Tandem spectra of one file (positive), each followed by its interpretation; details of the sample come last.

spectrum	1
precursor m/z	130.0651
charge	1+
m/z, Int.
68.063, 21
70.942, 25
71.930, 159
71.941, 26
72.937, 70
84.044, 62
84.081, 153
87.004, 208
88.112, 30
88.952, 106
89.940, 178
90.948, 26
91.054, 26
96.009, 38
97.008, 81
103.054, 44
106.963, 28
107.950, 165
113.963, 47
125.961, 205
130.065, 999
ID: Tentative composition C9H8N+. Some main peaks are unassigned, so the spectrum may be mixed. RT = 189 s

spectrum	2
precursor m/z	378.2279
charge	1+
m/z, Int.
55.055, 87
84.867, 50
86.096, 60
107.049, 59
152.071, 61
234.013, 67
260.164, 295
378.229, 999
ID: Tentative composition C21H32NO5+. This scan alone may not settle the call. RT = 190 s.
Peaks:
55.055 = C4H7+
86.096 = C5H12N+
107.049 = C7H7O+
152.071 = C8H10NO2+
260.164 = C16H22NO2+
378.229 = C21H32NO5+ (precursor)

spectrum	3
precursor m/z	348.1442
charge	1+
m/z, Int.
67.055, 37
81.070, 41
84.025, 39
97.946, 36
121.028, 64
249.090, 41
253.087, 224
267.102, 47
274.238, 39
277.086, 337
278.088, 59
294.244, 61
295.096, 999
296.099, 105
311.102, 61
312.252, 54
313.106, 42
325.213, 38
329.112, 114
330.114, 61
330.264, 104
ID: C18H22NO6+; most likely C18H18O6 as [M+NH4]+. No structure assigned. RT = 190 s.
Candidates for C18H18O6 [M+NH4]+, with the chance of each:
O=C(O)CCc1ccc(O)c(-c2cc(CCC(=O)O)ccc2O)c1: 12%
something else: 88%
Peaks:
81.070 = C6H9+
121.028 = C7H5O2+
253.087 = C16H13O3+ (loss of C2H9NO3)
267.102 = C17H15O3+ (loss of CH7NO3)
277.086 = C18H13O3+ (loss of H9NO3)
295.096 = C18H15O4+ (loss of 2 H2O + NH3)

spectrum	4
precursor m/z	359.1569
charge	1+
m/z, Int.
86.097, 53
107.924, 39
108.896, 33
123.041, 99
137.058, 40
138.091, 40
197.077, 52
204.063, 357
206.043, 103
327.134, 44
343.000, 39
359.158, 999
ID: Tentative composition C17H24N2NaO5+. This scan alone may not settle the call. RT = 190 s.
Peaks:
86.097 = C5H12N+
123.041 = C5H8NaO2+
137.058 = C6H10NaO2+
138.091 = C8H12NO+
204.063 = C9H11NNaO3+
206.043 = C8H9NNaO4+
359.158 = C17H24N2NaO5+ (precursor)

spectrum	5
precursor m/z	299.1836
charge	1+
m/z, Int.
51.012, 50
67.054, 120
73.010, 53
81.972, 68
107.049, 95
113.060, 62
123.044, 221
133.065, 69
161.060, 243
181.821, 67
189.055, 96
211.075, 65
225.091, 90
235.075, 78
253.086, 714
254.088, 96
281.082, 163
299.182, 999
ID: Small ions: 123.044 C7H7O2+, 113.060 C6H9O2+, 107.049 C7H7O+, 67.054 C5H7+. RT = 190 s

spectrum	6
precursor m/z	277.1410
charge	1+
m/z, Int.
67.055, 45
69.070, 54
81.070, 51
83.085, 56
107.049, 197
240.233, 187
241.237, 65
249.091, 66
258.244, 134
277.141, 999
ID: Tentative composition C14H22NaO4+. This ion alone may not settle the call. RT = 191 s

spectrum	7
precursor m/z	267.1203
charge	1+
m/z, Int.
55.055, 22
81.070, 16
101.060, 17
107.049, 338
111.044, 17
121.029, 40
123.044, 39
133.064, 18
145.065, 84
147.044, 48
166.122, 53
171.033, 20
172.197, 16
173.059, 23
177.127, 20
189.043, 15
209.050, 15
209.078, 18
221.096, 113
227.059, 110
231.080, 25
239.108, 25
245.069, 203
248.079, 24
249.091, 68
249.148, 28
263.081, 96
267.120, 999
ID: Tentative composition C12H20NaO5+. This ion alone may not settle the call. RT = 192 s

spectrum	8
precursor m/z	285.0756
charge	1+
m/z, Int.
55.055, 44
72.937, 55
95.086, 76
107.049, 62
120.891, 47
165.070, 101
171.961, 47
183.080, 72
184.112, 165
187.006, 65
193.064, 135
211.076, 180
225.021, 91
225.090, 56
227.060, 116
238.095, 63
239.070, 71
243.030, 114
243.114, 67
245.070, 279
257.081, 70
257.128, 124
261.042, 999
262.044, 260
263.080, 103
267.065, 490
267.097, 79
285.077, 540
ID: Ion formula C16H13O5+; adduct and structure open. This scan alone may not settle the call. RT = 192 s

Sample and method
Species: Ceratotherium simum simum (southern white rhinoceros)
MS platform: Q Exactive
Run details: sex: female; latitude and longitude as deposited: 32.88 N, 117.23 W; method: C18 reverse phase, positive ESI, Q Exactive; extract: methanol-water (1:1); setting: zoo; material: feces; health: healthy
Project: SD Zoo - Rhino fecal samples 2019
